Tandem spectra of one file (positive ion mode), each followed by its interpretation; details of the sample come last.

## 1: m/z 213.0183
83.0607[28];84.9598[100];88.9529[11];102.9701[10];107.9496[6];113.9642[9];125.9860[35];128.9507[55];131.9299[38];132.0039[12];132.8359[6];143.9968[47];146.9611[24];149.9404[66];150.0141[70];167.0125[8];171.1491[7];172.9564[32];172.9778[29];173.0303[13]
Likely inorganic or metal-containing ion. A better scan would help confirm this. Eluted at 2.0 min.

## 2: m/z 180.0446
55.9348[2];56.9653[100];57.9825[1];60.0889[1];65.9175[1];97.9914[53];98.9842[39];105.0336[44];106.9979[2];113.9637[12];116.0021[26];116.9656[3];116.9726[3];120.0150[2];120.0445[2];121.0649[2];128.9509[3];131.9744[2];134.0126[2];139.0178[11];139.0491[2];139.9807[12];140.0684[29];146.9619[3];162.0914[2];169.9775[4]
Reads as calcium adduct ion (CaC6H10N3O+). Eluted at 2.3 min.

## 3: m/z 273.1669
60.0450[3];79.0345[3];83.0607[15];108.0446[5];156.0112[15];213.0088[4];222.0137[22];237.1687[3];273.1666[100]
No confident formula. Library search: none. Eluted at 2.3 min.

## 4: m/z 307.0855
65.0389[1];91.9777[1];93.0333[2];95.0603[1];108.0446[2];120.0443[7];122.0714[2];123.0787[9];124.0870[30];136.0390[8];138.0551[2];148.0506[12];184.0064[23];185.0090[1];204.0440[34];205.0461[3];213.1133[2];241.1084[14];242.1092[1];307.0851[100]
Likely Cc1cc(C)nc(NS(=O)(=O)c2ccc(NC=O)cc2)n1 (C13H14N4O3S, [M+H]+). Likely class: Benzene and substituted derivatives. Eluted at 2.0 min.
Ranked candidates for C13H14N4O3S [M+H]+: 73% Cc1cc(C)nc(NS(=O)(=O)c2ccc(NC=O)cc2)n1; 27% other
Assigned peaks: 93.0333 C6H5O+; 108.0446 C6H6NO+ loss of C7H9N3O2S; 120.0443 C7H6NO+ loss of C6H9N3O2S; 122.0714 C6H8N3+ loss of C7H7NO3S; 123.0787 C6H9N3+•; 124.0870 C6H10N3+ loss of C7H5NO3S; 136.0390 C7H6NO2+ loss of C6H9N3OS; 138.0551 C7H8NO2+ loss of C6H7N3OS; 148.0506 C7H6N3O+ loss of C6H9NO2S; 184.0064 C7H6NO3S+ loss of C6H9N3; 204.0440 C6H10N3O3S+ loss of C7H5N; 213.1133 C12H13N4+ loss of CH2O3S; 241.1084 C13H13N4O+ loss of H2O2S; 307.0851 precursor

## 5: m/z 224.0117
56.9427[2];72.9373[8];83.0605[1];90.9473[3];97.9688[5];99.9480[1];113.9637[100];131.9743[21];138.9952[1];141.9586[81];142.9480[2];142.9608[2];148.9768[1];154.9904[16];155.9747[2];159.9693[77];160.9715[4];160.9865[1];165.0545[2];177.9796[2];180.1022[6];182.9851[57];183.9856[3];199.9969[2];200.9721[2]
Likely inorganic or metal-containing ion. Eluted at 2.3 min.

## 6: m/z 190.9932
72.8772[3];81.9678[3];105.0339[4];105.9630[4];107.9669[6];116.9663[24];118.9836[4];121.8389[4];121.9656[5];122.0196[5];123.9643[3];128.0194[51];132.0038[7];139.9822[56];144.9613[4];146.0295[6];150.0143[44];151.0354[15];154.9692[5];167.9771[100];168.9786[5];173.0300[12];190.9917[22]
Likely inorganic or metal-containing ion. A better scan would help confirm this. Eluted at 2.3 min.

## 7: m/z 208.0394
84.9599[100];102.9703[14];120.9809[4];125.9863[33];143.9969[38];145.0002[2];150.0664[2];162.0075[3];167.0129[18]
Reads as calcium adduct ion (CaC7H10N3O2+). Eluted at 2.3 min.

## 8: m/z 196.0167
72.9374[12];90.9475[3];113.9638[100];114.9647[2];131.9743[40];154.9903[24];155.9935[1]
Likely inorganic or metal-containing ion. Eluted at 2.0 min.

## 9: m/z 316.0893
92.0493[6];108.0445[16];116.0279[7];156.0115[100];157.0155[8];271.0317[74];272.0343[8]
Mass differences fit C2H7N to 271.0317. No confident formula. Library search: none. Eluted at 2.1 min.

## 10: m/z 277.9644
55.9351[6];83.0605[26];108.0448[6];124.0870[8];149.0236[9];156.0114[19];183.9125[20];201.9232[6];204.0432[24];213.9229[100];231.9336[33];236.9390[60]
Likely inorganic or metal-containing ion. Eluted at 2.1 min.

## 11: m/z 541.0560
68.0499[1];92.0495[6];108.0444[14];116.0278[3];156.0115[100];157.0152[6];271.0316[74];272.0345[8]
The ion at 271.0316 would be the monomer if this is a proton-bound dimer. No confident formula. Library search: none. Eluted at 2.1 min.

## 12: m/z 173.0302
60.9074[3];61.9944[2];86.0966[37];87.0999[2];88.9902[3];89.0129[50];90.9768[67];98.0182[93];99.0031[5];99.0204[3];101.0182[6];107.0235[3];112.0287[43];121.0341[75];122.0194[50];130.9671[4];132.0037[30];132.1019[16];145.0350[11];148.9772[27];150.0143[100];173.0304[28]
Mass differences fit CO to 145.0350. No confident formula. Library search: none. Eluted at 2.1 min.

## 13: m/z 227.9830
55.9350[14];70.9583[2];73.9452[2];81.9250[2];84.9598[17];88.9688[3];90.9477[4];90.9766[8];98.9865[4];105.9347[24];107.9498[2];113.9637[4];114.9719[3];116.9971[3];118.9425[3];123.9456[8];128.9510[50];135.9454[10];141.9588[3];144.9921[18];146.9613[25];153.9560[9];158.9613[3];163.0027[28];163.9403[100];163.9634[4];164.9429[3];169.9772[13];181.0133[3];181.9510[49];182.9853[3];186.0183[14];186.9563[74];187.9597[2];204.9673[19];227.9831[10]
Likely inorganic or metal-containing ion. Eluted at 2.3 min.

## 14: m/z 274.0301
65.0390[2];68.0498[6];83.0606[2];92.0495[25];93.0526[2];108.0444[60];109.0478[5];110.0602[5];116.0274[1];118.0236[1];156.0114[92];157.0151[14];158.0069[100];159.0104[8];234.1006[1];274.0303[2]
No confident formula. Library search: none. Eluted at 2.1 min.

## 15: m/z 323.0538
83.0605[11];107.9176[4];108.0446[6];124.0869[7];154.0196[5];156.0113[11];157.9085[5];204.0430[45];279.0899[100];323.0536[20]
No confident formula. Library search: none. Eluted at 2.0 min.

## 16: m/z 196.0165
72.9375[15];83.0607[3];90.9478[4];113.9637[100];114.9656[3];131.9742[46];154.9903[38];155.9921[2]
Likely inorganic or metal-containing ion. Eluted at 2.4 min.

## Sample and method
MS platform: Q Exactive
Preparation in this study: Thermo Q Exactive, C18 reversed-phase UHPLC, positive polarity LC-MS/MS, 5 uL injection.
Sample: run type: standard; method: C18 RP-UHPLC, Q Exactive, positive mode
Tags: Urine, Plasma, metabolomics
